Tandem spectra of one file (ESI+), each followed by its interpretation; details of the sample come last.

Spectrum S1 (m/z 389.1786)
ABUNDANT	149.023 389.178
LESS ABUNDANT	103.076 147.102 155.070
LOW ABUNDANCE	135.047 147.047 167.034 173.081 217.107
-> [M+H]+ of C18H28O9; best candidate, uncertain: 1,4,7,14,17-pentaoxacyclotricosane-8,13,18,23-tetrone, O=C1CCCCC(=O)OCCOC(=O)CCCCC(=O)OCCOCCO1. A better scan would help confirm this. Retention time: 156 s.
Ranked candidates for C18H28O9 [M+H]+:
  1,4,7,14,17-pentaoxacyclotricosane-8,13,18,23-tetrone, O=C1CCCCC(=O)OCCOC(=O)CCCCC(=O)OCCOCCO1, p=0.59
  not listed, p=0.41
Fragment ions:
  103.076 = C5H11O2+
  147.102 = C7H15O3+
  149.023 = C8H5O3+
  167.034 = C8H7O4+
  217.107 = C10H17O5+
  389.178 = C18H29O9+ (precursor)

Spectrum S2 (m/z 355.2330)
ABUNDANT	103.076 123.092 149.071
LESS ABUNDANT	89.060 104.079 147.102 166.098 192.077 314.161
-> [M+H]+ of C16H34O8; best candidate, uncertain: COCCOCCOCCOCCOCCOCCOCCOC. Retention time: 158 s.
Ranked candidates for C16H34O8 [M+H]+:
  COCCOCCOCCOCCOCCOCCOCCOC, p=0.67
  not listed, p=0.33
Fragment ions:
  89.060 = C4H9O2+
  103.076 = C5H11O2+
  147.102 = C7H15O3+

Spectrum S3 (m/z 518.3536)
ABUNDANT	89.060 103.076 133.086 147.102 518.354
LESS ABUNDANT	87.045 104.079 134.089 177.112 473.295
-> Losses from the precursor: C2H7N to 473.295. By mass alone: 89.060 C4H9O2+, 87.045 C4H7O2+. Retention time: 158 s.

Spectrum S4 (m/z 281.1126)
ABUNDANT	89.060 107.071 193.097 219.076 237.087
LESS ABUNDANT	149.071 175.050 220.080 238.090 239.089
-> Ranked ion formulas (unconfirmed): C13H17N2O5+ (75% of fragment height). If right, neutral C13H16N2O5, [M+H]+. Under C13H17N2O5+: fragments: 237.087 C11H13N2O4+, 219.076 C11H11N2O3+, 193.097 C10H13N2O2+, 175.050 C9H7N2O2+, 149.071 C8H9N2O+, 107.071 C4H11O3+, 89.060 C4H9O2+. Retention time: 147 s.

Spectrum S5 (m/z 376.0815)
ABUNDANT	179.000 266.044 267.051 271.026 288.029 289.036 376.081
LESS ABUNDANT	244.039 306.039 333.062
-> Losses from the precursor: C5H8O4 to 244.039. Ranked ion formulas (unconfirmed): C13H18N3O8S+ (100% of fragment height). Retention time: 142 s.

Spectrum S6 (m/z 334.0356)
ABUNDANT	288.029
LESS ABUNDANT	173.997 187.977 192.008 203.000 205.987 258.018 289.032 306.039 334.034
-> Reads as iron adduct ion (FeC11H18O8+). Retention time: 145 s.

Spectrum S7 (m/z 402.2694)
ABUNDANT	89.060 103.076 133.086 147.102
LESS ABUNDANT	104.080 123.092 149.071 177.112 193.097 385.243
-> [M+NH4]+ of C17H36O9, probably COCCOCCOCCOCCOCCOCCOCCOCCO. Likely class: Organooxygen compounds. Retention time: 151 s.
Ranked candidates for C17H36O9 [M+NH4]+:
  COCCOCCOCCOCCOCCOCCOCCOCCO, p=0.76
  not listed, p=0.24
Fragment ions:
  89.060 = C4H9O2+
  103.076 = C5H11O2+
  147.102 = C7H15O3+
  177.112 = C8H17O4+
  385.243 = C17H37O9+ (NH3 lost)

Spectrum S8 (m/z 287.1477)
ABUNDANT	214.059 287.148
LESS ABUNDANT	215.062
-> Ion formula probably C13H20N4NaO2+. This ion alone may not settle the call. Retention time: 160 s.
Fragment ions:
  214.059 = C9H9N3NaO2+ (C4H11N lost)
  287.148 = C13H20N4NaO2+ (precursor)

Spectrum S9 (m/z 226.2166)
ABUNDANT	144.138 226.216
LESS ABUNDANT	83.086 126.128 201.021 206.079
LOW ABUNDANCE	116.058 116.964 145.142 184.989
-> Likely formula C14H27NO ([M+H]+, ion C14H28NO+). Retention time: 147 s.
Ranked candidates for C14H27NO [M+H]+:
  2-(dicyclohexylamino)ethanol, OCCN(C1CCCCC1)C1CCCCC1, p=0.27
  N-cyclohexyloctanamide, CCCCCCCC(=O)NC1CCCCC1, p=0.05
  not listed, p=0.68
Fragment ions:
  83.086 = C6H11+
  126.128 = C8H16N+
  144.138 = C8H18NO+ (C6H10 lost)
  226.216 = C14H28NO+ (precursor)

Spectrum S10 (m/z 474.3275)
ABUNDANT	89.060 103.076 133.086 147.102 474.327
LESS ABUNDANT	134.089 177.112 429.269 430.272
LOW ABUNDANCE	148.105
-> Likely formula C21H44O10 ([M+NH4]+, ion C21H48NO10+). Likely class: Organooxygen compounds. A better scan would help confirm this. Retention time: 153 s.
Fragment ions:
  89.060 = C4H9O2+
  103.076 = C5H11O2+
  147.102 = C7H15O3+
  177.112 = C8H17O4+
  429.269 = C19H41O10+ (C2H7N lost)
  474.327 = C21H48NO10+ (precursor)

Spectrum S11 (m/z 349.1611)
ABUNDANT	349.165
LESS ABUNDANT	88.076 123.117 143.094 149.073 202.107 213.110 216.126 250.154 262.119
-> Ranked ion formulas (unconfirmed): C14H25N2O8+ (100% of fragment height). If right, neutral C14H24N2O8, [M+H]+. Under C14H25N2O8+: fragments: 213.110 C6H17N2O6+, 202.107 C9H16NO4+, 149.073 C8H9N2O+, 123.117 C9H15+, 88.076 C4H10NO+. Retention time: 149 s.

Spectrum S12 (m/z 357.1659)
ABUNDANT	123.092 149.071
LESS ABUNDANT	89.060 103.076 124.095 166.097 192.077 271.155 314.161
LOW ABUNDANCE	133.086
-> Ion formula probably C17H21N6O3+. Retention time: 161 s.
Fragment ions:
  103.076 = C5H11O2+
  123.092 = C7H11N2+
  149.071 = C8H9N2O+
  166.097 = C8H12N3O+
  192.077 = C9H10N3O2+
  271.155 = C15H19N4O+ (C2H2N2O2 lost)
  314.161 = C16H20N5O2+ (HNCO lost)

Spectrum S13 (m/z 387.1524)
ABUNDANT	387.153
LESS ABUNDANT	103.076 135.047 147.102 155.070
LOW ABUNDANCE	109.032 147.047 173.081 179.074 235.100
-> Ion formula probably C18H24N2NaO6+. This ion alone may not settle the call. Retention time: 157 s.
Fragment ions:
  103.076 = C5H11O2+
  147.102 = C7H15O3+
  387.153 = C18H24N2NaO6+ (precursor)

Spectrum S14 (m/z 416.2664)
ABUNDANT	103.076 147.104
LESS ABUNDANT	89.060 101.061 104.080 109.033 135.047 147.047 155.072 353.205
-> Ion formula probably C21H38NO7+. The call may need more than this one scan. Retention time: 156 s.
Fragment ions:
  89.060 = C4H9O2+
  101.061 = C5H9O2+
  103.076 = C5H11O2+
  147.104 = C7H15O3+

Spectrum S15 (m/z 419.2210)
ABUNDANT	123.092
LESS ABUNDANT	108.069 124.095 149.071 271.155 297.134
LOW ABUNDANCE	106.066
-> [M+H]+ of C23H26N6O2; a weak lead is Cc1ccc(NC(=O)NC(C)c2ccccn2)cc1NC(=O)NC(C)c1ccccn1 or something close to it. Likely class: Benzene and substituted derivatives. Retention time: 148 s.
Fragment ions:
  106.066 = C7H8N+
  123.092 = C7H11N2+
  149.071 = C8H9N2O+
  271.155 = C15H19N4O+
  297.134 = C16H17N4O2+

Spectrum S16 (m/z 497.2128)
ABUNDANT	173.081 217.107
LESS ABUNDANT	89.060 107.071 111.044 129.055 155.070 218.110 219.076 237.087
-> Reads as magnesium adduct ion (MgC17H37N4O9S+). A better scan would help confirm this. Retention time: 145 s.

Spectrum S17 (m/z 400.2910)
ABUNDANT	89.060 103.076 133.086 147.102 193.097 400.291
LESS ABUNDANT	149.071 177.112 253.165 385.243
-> By mass alone: 89.060 C4H9O2+. Retention time: 159 s.

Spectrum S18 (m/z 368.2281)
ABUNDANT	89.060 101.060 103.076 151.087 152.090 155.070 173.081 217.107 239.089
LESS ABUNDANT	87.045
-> By mass alone: 89.060 C4H9O2+, 87.045 C4H7O2+. Retention time: 146 s.

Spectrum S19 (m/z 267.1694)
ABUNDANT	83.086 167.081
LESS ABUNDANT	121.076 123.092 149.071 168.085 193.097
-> Ion formula probably C14H23N2O3+. Retention time: 147 s.
Fragment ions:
  83.086 = C6H11+
  121.076 = C7H9N2+
  123.092 = C7H11N2+
  149.071 = C8H9N2O+
  167.081 = C8H11N2O2+
  193.097 = C10H13N2O2+ (C4H10O lost)

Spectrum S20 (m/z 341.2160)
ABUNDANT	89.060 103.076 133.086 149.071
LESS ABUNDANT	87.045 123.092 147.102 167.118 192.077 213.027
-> Likely formula C15H32O8 ([M+H]+, ion C15H33O8+). Likely class: Organooxygen compounds. Retention time: 162 s.
Ranked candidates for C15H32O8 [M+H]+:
  COCCOCCOCCOCCOCCOCCOCCO, p=0.27
  not listed, p=0.73
Fragment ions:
  87.045 = C4H7O2+
  89.060 = C4H9O2+
  103.076 = C5H11O2+
  147.102 = C7H15O3+

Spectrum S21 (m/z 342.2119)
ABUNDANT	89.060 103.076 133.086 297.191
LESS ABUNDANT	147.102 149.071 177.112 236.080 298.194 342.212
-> [M+NH4]+ of C14H28O8; a weak lead is COCCOCCOCCOCCOCCOCCOC=O or something close to it. Retention time: 150 s.
Ranked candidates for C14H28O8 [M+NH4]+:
  COCCOCCOCCOCCOCCOCCOC=O, p=0.33
  not listed, p=0.67
Fragment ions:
  89.060 = C4H9O2+
  103.076 = C5H11O2+
  147.102 = C7H15O3+
  177.112 = C8H17O4+
  297.191 = C13H29O7+ (CH3NO lost)
  342.212 = C14H32NO8+ (precursor)

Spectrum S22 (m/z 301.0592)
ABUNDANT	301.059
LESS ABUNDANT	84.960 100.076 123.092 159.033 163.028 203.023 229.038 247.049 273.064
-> Likely metal adduct ion. Retention time: 143 s.

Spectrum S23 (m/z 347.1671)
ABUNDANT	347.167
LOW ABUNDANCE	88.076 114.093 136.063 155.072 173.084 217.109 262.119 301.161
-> Ion formula probably C14H28NaO8+. This ion alone may not settle the call. Retention time: 152 s.

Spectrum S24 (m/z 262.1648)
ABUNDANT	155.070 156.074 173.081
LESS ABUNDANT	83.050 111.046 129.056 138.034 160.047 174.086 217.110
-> Ion formula probably C12H24NO5+. A better scan would help confirm this. Retention time: 157 s.

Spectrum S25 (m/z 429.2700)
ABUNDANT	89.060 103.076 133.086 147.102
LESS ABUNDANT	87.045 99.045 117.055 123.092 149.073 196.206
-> [M+H]+ of C19H40O10; a weak lead is nonaethylene glycol monomethyl ether, COCCOCCOCCOCCOCCOCCOCCOCCOCCO or something close to it. Retention time: 158 s.
Ranked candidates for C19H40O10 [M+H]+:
  nonaethylene glycol monomethyl ether, COCCOCCOCCOCCOCCOCCOCCOCCOCCO, p=0.34
  not listed, p=0.66
Fragment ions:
  87.045 = C4H7O2+
  89.060 = C4H9O2+
  99.045 = C5H7O2+
  103.076 = C5H11O2+
  117.055 = C5H9O3+
  147.102 = C7H15O3+

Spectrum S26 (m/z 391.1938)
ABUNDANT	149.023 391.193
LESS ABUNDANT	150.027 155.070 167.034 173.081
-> Likely formula C16H32O9 ([M+Na]+, ion C16H32NaO9+). Likely class: Carboxylic acids and derivatives. This ion alone may not settle the call. Retention time: 161 s.
Fragment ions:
  149.023 = C8H5O3+
  167.034 = C8H7O4+
  391.193 = C16H32NaO9+ (precursor)

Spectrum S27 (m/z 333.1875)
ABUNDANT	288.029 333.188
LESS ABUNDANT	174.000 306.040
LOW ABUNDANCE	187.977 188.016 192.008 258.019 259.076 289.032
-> Ion formula probably C14H30NaO7+. This ion alone may not settle the call. Retention time: 151 s.

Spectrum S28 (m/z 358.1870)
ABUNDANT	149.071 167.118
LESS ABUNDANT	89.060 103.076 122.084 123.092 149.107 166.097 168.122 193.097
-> Likely formula C18H23N5O3 ([M+H]+, ion C18H24N5O3+). Retention time: 152 s.
Fragment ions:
  103.076 = C5H11O2+
  123.092 = C7H11N2+
  149.071 = C8H9N2O+
  149.107 = C9H13N2+
  166.097 = C8H12N3O+
  167.118 = C9H15N2O+
  193.097 = C10H13N2O2+

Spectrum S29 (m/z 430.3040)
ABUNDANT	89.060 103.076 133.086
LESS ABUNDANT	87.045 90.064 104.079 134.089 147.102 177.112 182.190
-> By mass alone: 89.060 C4H9O2+, 87.045 C4H7O2+. Retention time: 150 s.

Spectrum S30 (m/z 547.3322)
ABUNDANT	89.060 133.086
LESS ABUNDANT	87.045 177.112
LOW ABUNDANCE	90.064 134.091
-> [M+H]+ of C24H50O13, probably dodecaethylene glycol, OCCOCCOCCOCCOCCOCCOCCOCCOCCOCCOCCOCCO. Likely class: Organooxygen compounds. Retention time: 154 s.
Ranked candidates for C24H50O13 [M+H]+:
  dodecaethylene glycol, OCCOCCOCCOCCOCCOCCOCCOCCOCCOCCOCCOCCO, p=0.84
  not listed, p=0.16
Fragment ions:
  87.045 = C4H7O2+
  89.060 = C4H9O2+
  177.112 = C8H17O4+

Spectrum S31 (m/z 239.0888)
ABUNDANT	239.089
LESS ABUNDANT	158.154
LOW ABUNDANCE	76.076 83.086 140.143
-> Ion formula C10H16NaO5+; adduct and structure open. This ion alone may not settle the call. Retention time: 143 s.

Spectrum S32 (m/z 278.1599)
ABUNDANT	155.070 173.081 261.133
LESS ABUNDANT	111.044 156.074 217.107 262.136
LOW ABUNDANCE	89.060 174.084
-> [M+NH4]+ of C12H20O6; best candidate, uncertain: 1,4,7,10-tetraoxacyclohexadecane-11,16-dione, O=C1CCCCC(=O)OCCOCCOCCO1. Retention time: 162 s.
Ranked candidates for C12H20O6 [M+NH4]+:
  1,4,7,10-tetraoxacyclohexadecane-11,16-dione, O=C1CCCCC(=O)OCCOCCOCCO1, p=0.61
  not listed, p=0.39
Fragment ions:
  89.060 = C4H9O2+
  111.044 = C6H7O2+
  217.107 = C10H17O5+ (C2H7NO lost)
  261.133 = C12H21O6+ (NH3 lost)

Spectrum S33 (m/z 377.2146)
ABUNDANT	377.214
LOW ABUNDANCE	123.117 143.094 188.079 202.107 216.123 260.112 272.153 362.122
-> Ion formula C16H34NaO8+; adduct and structure open. This ion alone may not settle the call. Retention time: 159 s.

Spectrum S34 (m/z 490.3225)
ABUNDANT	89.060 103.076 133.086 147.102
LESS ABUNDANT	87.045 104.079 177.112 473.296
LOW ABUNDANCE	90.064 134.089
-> [M+NH4]+ of C21H44O11, probably COCCOCCOCCOCCOCCOCCOCCOCCOCCOCCO. Likely class: Organooxygen compounds. Retention time: 159 s.
Ranked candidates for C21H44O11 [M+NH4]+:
  COCCOCCOCCOCCOCCOCCOCCOCCOCCOCCO, p=0.75
  not listed, p=0.25
Fragment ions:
  87.045 = C4H7O2+
  89.060 = C4H9O2+
  103.076 = C5H11O2+
  147.102 = C7H15O3+
  177.112 = C8H17O4+
  473.296 = C21H45O11+ (NH3 lost)

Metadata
Organism or sample type: Homo sapiens
MS platform: Q Exactive
Preparation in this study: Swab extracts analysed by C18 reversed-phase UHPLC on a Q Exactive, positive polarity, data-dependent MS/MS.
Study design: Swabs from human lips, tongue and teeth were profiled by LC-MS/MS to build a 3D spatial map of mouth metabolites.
Method: C18 RP-UHPLC, Q Exactive, positive mode
Material: mouth swab
Dataset: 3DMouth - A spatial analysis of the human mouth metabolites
Keywords: Human, Swab, Mouth, Teeth
